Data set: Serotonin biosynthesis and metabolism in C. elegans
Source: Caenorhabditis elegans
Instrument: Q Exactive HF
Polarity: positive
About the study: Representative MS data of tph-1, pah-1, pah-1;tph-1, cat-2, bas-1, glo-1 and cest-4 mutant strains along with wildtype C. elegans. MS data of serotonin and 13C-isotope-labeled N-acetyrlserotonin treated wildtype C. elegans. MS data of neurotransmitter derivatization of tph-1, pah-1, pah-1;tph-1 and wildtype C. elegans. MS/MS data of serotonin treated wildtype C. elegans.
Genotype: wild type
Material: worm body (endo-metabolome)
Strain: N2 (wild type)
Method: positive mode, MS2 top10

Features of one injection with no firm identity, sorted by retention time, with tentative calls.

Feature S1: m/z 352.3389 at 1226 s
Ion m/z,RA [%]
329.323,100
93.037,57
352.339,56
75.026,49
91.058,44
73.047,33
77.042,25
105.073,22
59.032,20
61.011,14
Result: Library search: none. Formula: undetermined.

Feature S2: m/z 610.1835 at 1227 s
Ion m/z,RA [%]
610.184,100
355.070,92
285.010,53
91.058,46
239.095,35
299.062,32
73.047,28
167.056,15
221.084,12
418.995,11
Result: Reads as siloxane background ion.

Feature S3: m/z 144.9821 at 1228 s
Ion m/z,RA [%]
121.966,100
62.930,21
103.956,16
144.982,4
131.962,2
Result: Reads as inorganic or metal-containing ion.

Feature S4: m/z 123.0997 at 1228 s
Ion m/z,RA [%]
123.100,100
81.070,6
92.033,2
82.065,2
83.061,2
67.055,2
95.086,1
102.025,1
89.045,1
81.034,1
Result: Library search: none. Formula: undetermined.

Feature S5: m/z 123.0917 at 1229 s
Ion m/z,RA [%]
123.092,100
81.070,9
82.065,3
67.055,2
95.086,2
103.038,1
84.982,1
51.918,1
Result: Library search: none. Candidate ion formulas, none certain: C7H11N2+ 0.87. Top candidate: [M+H]+ of C7H10N2. Assuming C7H11N2+: assigned ions: 82.065 C5H8N+, 81.070 C6H9+, 67.055 C5H7+.

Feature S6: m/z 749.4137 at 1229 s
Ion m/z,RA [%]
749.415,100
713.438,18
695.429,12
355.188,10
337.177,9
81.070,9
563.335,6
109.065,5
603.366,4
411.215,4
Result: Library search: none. Formula: undetermined. Precursor loses HCl to 713.438. Low-mass fragments fit 109.065 C7H9O+, 81.070 C6H9+.

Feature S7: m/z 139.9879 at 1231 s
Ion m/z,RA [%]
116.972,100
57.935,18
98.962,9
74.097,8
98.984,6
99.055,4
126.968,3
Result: Reads as inorganic or metal-containing ion. A better scan would help confirm this.

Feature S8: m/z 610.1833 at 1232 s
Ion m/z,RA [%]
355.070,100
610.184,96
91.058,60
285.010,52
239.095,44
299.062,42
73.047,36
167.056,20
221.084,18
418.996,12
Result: Reads as siloxane background ion.

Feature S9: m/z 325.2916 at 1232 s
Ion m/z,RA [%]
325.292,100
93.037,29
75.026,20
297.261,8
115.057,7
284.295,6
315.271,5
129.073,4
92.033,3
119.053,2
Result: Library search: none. Formula: undetermined. Precursor loses C2H4 to 297.261.

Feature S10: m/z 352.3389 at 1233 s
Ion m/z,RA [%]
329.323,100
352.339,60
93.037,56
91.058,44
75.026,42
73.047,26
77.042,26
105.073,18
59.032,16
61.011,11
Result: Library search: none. Formula: undetermined.

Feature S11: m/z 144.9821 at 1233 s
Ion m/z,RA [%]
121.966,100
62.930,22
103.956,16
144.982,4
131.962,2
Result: Reads as inorganic or metal-containing ion.

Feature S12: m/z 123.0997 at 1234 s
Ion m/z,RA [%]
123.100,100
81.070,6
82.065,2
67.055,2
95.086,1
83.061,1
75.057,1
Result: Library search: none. Formula: undetermined.

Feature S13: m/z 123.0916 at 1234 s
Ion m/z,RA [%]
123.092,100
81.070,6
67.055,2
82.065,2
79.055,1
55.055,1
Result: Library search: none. Candidate ion formulas, none certain: C7H11N2+ 0.88. Top candidate: [M+H]+ of C7H10N2. Assuming C7H11N2+: fragment formulas: 82.065 C5H8N+, 81.070 C6H9+, 79.055 C6H7+, 67.055 C5H7+, 55.055 C4H7+.

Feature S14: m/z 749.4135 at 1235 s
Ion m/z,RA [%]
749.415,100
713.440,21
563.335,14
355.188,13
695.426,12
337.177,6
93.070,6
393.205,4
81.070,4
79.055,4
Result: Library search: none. Formula: undetermined. Precursor loses HCl to 713.440. Low-mass fragments fit 93.070 C7H9+, 81.070 C6H9+, 79.055 C6H7+.

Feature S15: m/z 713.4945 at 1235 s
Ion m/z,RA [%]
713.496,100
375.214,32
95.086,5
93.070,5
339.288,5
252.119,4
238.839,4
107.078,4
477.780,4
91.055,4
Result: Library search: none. Formula: undetermined. Low-mass fragments fit 95.086 C7H11+, 93.070 C7H9+, 91.055 C7H7+.

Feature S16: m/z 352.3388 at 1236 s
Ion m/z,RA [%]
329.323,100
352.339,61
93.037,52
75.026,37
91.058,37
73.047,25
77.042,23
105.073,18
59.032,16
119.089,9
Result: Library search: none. Formula: undetermined.

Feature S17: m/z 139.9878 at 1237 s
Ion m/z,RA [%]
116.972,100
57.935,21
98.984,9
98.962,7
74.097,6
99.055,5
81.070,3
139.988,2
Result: Reads as inorganic or metal-containing ion.

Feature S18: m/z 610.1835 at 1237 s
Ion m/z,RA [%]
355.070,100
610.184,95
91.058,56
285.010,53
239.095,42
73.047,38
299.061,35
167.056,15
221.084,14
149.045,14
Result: Reads as siloxane background ion.

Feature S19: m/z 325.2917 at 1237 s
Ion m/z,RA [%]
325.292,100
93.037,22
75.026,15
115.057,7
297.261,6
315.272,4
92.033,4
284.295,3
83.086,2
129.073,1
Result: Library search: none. Formula: undetermined. Precursor loses C2H4 to 297.261. Low-mass fragments fit 83.086 C6H11+.

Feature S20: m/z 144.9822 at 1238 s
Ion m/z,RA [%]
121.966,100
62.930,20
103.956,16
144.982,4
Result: Reads as inorganic or metal-containing ion.

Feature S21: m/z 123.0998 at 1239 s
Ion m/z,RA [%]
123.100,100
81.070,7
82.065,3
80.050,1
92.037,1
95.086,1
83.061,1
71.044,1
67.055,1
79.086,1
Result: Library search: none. Formula: undetermined.

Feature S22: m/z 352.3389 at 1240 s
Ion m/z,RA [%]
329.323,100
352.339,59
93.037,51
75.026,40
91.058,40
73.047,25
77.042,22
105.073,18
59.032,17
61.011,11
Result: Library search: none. Formula: undetermined.

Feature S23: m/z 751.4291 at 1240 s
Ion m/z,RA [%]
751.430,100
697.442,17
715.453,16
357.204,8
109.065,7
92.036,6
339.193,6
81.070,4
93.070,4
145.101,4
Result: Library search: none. Formula: undetermined. Precursor loses HCl to 715.453. Low-mass fragments fit 145.101 C11H13+, 109.065 C7H9O+, 93.070 C7H9+, 81.070 C6H9+.

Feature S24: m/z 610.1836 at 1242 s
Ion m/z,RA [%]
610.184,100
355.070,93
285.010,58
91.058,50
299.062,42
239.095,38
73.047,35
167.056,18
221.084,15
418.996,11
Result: Reads as siloxane background ion.

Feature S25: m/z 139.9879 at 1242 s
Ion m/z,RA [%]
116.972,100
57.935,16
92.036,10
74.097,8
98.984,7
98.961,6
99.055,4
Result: Reads as inorganic or metal-containing ion. A better scan would help confirm this.

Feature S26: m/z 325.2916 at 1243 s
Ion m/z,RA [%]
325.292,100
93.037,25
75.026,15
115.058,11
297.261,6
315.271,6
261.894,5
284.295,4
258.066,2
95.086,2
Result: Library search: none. Formula: undetermined. Precursor loses C2H4 to 297.261. Low-mass fragments fit 95.086 C7H11+.

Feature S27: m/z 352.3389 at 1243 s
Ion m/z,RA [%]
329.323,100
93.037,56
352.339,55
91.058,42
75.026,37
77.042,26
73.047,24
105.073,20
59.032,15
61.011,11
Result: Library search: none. Formula: undetermined.

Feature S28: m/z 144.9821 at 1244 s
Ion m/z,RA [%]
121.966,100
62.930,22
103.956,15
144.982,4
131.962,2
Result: Reads as inorganic or metal-containing ion.

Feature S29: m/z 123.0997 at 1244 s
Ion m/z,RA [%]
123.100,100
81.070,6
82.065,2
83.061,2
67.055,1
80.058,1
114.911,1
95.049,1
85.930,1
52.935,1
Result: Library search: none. Formula: undetermined.

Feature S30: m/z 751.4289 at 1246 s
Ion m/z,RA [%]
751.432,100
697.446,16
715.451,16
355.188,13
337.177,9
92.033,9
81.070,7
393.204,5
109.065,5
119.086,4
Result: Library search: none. Formula: undetermined. Low-mass fragments fit 119.086 C9H11+, 109.065 C7H9O+, 81.070 C6H9+.
